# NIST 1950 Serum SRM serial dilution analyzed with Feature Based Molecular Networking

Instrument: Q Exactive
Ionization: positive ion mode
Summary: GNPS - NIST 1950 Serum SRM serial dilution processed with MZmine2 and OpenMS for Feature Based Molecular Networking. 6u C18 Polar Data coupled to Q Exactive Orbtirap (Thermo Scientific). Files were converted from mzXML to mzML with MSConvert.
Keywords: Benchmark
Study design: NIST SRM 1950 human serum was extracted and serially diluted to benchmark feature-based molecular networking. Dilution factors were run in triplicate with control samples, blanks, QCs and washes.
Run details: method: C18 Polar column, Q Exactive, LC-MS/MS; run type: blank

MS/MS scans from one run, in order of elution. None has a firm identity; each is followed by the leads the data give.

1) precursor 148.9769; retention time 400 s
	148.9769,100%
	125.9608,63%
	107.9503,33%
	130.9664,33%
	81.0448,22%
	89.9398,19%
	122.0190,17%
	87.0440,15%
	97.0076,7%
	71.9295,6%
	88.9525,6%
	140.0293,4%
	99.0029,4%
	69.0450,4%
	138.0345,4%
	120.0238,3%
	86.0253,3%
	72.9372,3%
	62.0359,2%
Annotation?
Reads as inorganic or metal-containing ion.

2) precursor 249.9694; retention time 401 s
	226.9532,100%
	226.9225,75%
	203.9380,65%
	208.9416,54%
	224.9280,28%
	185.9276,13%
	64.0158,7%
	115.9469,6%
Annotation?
Reads as inorganic or metal-containing ion.

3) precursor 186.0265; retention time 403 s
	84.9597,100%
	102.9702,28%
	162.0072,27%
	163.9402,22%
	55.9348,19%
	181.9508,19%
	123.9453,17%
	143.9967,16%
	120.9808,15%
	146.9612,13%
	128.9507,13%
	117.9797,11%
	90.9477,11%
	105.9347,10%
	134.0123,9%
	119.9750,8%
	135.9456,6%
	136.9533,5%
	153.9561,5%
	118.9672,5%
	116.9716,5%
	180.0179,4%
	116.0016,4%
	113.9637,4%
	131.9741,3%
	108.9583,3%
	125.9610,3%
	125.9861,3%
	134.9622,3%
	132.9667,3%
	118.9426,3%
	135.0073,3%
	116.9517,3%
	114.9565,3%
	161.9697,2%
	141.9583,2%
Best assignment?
Reads as inorganic or metal-containing ion.

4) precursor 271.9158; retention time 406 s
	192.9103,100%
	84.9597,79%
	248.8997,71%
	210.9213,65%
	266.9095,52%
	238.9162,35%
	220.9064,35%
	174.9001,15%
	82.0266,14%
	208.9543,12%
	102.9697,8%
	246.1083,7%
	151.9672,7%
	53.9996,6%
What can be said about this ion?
Reads as inorganic or metal-containing ion.

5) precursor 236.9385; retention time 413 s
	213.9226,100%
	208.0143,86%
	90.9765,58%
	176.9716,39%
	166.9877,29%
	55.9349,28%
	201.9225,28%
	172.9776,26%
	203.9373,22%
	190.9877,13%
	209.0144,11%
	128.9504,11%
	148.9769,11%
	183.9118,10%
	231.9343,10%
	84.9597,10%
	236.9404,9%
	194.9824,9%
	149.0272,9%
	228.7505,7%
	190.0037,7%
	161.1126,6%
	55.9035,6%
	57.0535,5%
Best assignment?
Reads as inorganic or metal-containing ion.

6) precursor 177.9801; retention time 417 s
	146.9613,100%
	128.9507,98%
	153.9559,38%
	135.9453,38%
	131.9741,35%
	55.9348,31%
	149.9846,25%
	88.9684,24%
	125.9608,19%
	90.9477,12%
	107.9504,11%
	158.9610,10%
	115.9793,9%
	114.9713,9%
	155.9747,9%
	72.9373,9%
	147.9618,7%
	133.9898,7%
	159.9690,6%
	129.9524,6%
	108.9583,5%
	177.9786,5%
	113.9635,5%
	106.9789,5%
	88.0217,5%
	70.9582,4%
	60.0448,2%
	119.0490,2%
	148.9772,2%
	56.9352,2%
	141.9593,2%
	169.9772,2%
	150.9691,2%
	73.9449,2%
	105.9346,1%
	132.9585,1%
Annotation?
Reads as inorganic or metal-containing ion.

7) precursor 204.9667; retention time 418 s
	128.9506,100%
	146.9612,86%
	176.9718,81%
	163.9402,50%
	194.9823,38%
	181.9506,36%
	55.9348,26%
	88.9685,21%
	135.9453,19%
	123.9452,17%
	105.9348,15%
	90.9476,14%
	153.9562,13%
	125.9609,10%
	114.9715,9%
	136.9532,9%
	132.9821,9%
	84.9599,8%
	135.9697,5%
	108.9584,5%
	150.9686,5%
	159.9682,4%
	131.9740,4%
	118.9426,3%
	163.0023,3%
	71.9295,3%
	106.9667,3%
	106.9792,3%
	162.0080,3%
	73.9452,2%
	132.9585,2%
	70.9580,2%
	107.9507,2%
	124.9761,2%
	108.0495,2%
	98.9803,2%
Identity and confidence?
Reads as inorganic or metal-containing ion.

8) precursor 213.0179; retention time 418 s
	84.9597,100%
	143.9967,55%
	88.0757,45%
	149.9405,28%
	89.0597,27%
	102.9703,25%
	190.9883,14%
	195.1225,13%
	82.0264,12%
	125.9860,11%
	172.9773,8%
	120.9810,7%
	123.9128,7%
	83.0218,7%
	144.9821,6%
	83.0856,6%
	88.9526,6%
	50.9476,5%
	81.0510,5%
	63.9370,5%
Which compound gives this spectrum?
Not annotated.

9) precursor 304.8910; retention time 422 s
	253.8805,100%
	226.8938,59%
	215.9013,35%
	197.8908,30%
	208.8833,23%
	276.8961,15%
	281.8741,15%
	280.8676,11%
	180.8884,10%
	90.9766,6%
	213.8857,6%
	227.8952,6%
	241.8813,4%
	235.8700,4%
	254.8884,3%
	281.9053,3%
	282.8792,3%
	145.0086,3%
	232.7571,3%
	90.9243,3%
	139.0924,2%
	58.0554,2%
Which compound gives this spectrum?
Reads as inorganic or metal-containing ion.

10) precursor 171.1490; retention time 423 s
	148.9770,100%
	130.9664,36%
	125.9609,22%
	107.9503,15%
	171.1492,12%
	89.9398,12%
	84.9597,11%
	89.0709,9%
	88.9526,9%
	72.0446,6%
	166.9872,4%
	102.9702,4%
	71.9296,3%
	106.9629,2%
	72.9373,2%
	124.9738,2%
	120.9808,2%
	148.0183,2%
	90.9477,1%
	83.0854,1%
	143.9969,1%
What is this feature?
Best ion formula, uncertain: C9H19N2O+. Some main peaks are unassigned, so the spectrum may be mixed.

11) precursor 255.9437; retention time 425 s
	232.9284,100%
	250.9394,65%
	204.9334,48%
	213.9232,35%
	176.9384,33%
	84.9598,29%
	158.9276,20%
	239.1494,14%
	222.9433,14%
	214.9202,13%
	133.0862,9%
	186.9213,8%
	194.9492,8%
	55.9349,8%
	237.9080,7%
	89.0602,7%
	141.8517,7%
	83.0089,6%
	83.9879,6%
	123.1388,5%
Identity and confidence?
Reads as inorganic or metal-containing ion.

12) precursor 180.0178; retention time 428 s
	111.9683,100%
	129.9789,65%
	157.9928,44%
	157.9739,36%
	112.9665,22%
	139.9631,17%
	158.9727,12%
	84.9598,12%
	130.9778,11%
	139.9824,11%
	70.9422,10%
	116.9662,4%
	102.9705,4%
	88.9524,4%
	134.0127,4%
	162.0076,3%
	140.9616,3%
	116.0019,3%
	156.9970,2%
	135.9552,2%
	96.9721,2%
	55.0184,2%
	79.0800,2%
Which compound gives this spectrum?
Reads as inorganic or metal-containing ion.

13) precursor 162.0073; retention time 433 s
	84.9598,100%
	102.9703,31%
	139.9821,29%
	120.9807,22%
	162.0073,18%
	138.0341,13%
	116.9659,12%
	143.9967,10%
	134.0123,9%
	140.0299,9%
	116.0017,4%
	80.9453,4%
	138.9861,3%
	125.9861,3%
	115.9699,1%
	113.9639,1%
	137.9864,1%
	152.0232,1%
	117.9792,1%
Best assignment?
Reads as inorganic or metal-containing ion.

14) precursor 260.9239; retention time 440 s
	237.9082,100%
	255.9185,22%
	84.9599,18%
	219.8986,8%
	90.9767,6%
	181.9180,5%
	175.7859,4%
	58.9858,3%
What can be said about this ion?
Reads as inorganic or metal-containing ion.

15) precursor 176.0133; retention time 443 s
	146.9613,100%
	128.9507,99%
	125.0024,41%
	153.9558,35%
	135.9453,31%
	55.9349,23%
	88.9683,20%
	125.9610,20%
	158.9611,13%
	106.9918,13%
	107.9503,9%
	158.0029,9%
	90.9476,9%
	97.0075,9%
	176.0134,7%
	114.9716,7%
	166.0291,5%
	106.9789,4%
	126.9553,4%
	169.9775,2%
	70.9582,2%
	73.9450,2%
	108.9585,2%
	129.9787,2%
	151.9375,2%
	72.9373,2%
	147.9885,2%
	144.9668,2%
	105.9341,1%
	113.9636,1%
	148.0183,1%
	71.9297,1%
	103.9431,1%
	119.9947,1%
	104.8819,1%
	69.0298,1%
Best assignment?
Reads as inorganic or metal-containing ion.
